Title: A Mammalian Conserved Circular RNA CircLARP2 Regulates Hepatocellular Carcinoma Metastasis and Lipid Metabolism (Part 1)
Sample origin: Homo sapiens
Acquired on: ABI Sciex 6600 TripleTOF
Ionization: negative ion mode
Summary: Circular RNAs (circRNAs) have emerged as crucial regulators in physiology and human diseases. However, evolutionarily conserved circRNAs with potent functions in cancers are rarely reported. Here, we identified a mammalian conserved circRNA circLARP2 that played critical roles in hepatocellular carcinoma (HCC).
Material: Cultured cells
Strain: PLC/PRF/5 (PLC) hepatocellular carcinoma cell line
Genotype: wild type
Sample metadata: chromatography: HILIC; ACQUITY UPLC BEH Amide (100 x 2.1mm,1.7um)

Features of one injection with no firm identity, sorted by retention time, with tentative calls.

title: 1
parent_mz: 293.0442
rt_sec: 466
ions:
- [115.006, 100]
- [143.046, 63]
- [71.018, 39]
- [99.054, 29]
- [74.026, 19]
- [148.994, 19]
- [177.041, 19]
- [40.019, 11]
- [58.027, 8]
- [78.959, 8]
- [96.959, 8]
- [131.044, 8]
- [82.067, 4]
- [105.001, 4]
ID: C9H13N2O7S-; most likely C9H14N2O7S as [M-H]-. No structure assigned.

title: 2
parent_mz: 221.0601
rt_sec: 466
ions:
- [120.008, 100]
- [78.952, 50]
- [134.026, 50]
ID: [M-H]- of C7H14N2O4S; a weak lead is Cystathionine, NC(CCSCC(N)C(=O)O)C(=O)O or something close to it. Confidence 0.62.
Chance of each structure for C7H14N2O4S [M-H]-: Cystathionine, NC(CCSCC(N)C(=O)O)C(=O)O 0.48; CC(SCC(N)C(=O)O)C(N)C(=O)O 0.05; not listed 0.47

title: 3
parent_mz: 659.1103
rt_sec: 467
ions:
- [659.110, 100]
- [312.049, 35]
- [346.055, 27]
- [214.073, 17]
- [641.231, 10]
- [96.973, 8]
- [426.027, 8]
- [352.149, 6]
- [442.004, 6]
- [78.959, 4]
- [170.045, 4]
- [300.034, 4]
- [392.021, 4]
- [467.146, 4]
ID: No confident match or formula.

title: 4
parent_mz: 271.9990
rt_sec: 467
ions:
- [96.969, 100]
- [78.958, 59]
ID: C6H11NO7PS-; most likely C6H12NO7PS as [M-H]-. No structure assigned. Confidence 0.85.

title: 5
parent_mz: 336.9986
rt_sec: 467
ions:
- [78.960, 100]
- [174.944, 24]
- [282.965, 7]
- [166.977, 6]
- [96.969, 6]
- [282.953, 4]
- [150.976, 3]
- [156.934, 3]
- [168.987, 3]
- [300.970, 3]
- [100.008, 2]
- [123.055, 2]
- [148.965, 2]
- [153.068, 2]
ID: Reads as inorganic or metal-containing ion. Confidence 0.80.

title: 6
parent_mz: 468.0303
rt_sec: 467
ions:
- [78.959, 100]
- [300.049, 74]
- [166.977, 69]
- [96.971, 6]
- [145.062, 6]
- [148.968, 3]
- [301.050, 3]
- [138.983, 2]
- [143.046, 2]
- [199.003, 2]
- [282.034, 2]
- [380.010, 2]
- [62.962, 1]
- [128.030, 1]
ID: Reads as inorganic or metal-containing ion. Confidence 0.80.

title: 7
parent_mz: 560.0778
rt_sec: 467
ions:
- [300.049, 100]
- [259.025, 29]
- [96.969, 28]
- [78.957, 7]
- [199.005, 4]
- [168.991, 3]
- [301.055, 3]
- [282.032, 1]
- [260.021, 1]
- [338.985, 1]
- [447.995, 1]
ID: Candidate ion formulas, none certain: C21H23NO15P- 0.17.

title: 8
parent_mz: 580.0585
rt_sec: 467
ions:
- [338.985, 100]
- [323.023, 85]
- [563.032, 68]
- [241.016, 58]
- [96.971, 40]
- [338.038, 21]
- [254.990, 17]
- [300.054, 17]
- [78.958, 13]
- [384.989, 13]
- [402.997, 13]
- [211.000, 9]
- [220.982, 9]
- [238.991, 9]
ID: Mass differences fit NH3 to 563.032. C15H24N3O17P2-; most likely C15H25N3O17P2 as [M-H]-. No structure assigned. Confidence 0.80.
Chance of each structure for C15H25N3O17P2 [M-H]-: Nc1cn(C2OC(COP(=O)(O)OP(=O)(O)OC3OC(CO)C(O)C(O)C3O)C(O)C2O)c(=O)[nH]c1=O 0.07; NC1C(OP(=O)(O)OP(=O)(O)OCC2OC(n3ccc(=O)[nH]c3=O)C(O)C2O)OC(OCO)C(O)C1O 0.04; NC(O)C1OC(OP(=O)(O)OP(=O)(O)OCC2OC(n3ccc(=O)[nH]c3=O)C(O)C2O)C(O)C(O)C1O 0.04; NC1C(OOP(=O)(O)OP(=O)(O)OCC2OC(n3ccc(=O)[nH]c3=O)C(O)C2O)OC(CO)C(O)C1O 0.03; not listed 0.82

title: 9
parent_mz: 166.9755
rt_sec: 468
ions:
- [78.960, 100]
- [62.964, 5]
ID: Best ion formula, uncertain: C3H4O6P-. Another ion of the same compound would help confirm this.

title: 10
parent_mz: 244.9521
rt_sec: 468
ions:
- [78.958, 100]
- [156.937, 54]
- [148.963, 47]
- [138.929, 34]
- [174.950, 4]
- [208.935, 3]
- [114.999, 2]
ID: Reads as inorganic or metal-containing ion. Confidence 0.80.

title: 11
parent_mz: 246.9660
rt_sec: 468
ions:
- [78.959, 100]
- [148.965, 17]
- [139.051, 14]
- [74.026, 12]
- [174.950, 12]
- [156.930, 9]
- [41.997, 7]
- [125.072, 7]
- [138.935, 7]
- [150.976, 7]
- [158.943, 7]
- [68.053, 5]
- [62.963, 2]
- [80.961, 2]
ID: Best ion formula, uncertain: C4H8O8PS-. Confidence 0.63. The spectrum may be mixed.
Chance of each structure for C4H9O8PS [M-H]-: CS(=O)(=O)OP(=O)(O)OCC(=O)CO (in silico) 0.16; not listed 0.84

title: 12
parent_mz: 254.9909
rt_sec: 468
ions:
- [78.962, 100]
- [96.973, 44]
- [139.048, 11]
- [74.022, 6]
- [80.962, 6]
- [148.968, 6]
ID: Tentatively Ascorbic acid 2-phosphate, O=C1OC(C(O)CO)C(O)=C1OP(=O)(O)O (C6H9O9P, [M-H]-). Much of the strong signal is not assigned to this ion.

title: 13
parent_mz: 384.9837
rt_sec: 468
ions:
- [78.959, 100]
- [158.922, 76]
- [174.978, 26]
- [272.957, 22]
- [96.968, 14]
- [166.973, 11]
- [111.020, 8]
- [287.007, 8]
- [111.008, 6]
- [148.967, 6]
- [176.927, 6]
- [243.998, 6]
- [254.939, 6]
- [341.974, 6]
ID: C9H11N2O11P2-; most likely C9H12N2O11P2 as [M-H]-. No structure assigned. Much of the strong signal is not assigned to this ion.

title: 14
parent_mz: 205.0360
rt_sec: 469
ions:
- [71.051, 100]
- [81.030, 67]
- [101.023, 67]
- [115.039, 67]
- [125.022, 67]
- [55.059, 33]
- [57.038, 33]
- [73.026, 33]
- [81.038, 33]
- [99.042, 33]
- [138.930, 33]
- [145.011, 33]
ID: C7H9O7-; most likely C7H10O7 as [M-H]-. No structure assigned. Much of the strong signal is not assigned to this ion.

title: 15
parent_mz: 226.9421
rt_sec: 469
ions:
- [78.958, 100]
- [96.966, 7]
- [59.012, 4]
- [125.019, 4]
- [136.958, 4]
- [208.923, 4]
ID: Reads as inorganic or metal-containing ion. Confidence 0.80.

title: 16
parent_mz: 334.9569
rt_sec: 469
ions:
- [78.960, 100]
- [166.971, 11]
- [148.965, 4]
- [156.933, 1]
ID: Best ion formula, uncertain: C6H9O12P2-. Confidence 0.86.
Chance of each structure for C3H5O6P [2M-H]-: Phosphoenolpyruvate, C=C(OP(=O)(O)O)C(=O)O 0.28; O=P12OC(CO)C(O)(O1)O2 0.05; (1-hydroxy-3-oxoprop-1-en-2-yl) dihydrogen phosphate, O=CC(=CO)OP(=O)(O)O 0.04; CC1(O)OP2(=O)OC1(O)O2 0.03; not listed 0.60

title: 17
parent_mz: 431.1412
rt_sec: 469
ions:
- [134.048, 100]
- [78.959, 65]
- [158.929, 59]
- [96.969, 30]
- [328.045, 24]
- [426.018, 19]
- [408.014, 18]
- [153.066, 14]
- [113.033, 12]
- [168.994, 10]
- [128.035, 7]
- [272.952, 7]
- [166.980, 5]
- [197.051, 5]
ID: Ion formula C16H23N4O10-; adduct and structure open. Another ion of the same compound would help confirm this. Much of the strong signal is not assigned to this ion. The spectrum may be mixed.

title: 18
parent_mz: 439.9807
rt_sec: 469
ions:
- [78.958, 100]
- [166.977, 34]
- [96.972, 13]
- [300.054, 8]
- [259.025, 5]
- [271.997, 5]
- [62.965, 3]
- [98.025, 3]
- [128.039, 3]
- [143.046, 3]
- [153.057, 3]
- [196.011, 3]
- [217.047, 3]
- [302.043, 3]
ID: Reads as inorganic or metal-containing ion. Confidence 0.80.

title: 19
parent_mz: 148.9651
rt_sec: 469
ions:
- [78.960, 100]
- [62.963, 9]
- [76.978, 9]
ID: C3H2O5P-; most likely C3H3O5P as [M-H]-. No structure assigned. Confidence 0.89.
Chance of each structure for C3H3O5P [M-H]-: 2-oxo-3-phosphopropanoic acid, O=C(O)C(=O)CP(=O)=O 0.13; 3-phosphonoprop-2-ynoic acid, O=C(O)C#CP(=O)(O)O 0.08; C#CC(=O)OP(=O)(O)O (in silico) 0.07; CC(=O)C12OP(=O)(O1)O2 0.05; not listed 0.67

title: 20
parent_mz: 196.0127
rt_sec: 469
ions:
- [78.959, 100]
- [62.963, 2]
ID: C3H7N3O5P-; most likely C3H8N3O5P as [M-H]-. No structure assigned. This scan alone may not settle the call. Confidence 0.77.
Chance of each structure for C3H8N3O5P [M-H]-: phosphoguanidinoacetic acid, NC(=NCC(=O)O)NP(=O)(O)O 0.30; not listed 0.70

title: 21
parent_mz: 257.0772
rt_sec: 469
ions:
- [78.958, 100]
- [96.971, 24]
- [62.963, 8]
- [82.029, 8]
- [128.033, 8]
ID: Best ion formula, uncertain: C10H13N2O6-. Another ion of the same compound would help confirm this. Much of the strong signal is not assigned to this ion.

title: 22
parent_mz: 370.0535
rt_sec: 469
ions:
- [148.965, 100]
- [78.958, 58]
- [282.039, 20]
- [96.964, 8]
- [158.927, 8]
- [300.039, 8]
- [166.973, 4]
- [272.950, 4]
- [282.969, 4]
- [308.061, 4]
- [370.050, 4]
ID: Reads as inorganic or metal-containing ion. Confidence 0.80.

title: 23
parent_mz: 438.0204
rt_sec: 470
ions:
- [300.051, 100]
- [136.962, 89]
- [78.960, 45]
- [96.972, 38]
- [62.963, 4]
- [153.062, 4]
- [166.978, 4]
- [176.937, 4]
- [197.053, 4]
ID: Reads as inorganic or metal-containing ion. Confidence 0.80.

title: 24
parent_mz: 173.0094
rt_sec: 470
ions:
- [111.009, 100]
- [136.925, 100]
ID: Best ion formula, uncertain: C6H5O6-. Another ion of the same compound would help confirm this. Confidence 0.84.

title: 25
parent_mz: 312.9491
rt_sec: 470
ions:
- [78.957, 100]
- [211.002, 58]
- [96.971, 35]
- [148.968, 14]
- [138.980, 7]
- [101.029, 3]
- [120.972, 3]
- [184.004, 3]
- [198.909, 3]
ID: Reads as inorganic or metal-containing ion. Confidence 0.80.

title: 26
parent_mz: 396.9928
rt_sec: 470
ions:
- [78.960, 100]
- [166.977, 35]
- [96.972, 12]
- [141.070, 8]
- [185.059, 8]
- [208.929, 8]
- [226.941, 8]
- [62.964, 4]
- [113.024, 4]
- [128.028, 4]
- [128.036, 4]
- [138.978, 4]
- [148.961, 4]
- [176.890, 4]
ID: Reads as inorganic or metal-containing ion. Confidence 0.80.

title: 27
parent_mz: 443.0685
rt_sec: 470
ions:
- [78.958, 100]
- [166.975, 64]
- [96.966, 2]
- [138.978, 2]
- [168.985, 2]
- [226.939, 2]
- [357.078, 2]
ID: Reads as inorganic or metal-containing ion. Confidence 0.80.

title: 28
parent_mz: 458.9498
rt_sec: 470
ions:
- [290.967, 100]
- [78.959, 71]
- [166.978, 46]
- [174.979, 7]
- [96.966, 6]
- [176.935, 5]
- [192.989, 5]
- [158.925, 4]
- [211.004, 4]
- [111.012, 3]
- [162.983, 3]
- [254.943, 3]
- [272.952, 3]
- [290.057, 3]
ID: Reads as inorganic or metal-containing ion. Confidence 0.80.

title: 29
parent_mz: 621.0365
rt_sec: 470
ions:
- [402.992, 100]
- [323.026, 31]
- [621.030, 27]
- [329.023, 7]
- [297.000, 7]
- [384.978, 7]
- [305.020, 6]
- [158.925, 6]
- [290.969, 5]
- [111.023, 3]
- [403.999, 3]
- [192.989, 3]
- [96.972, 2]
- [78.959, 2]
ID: C17H23N2O19P2-; most likely C17H24N2O19P2 as [M-H]-. No structure assigned. Confidence 0.90.
Chance of each structure for C17H24N2O19P2 [M-H]-: CC(=O)OC1C(O)C(OP(=O)(O)OP(=O)(O)OCC2OC(n3ccc(=O)[nH]c3=O)C(O)C2O)OC(C(=O)O)C1O (in silico) 0.11; CC(=O)OC1C(C(=O)O)OC(OP(=O)(O)OP(=O)(O)OCC2OC(n3ccc(=O)[nH]c3=O)C(O)C2O)C(O)C1O (in silico) 0.05; CC(=O)OC1C(OP(=O)(O)OP(=O)(O)OCC2OC(n3ccc(=O)[nH]c3=O)C(O)C2O)OC(C(=O)O)C(O)C1O (in silico) 0.03; not listed 0.81
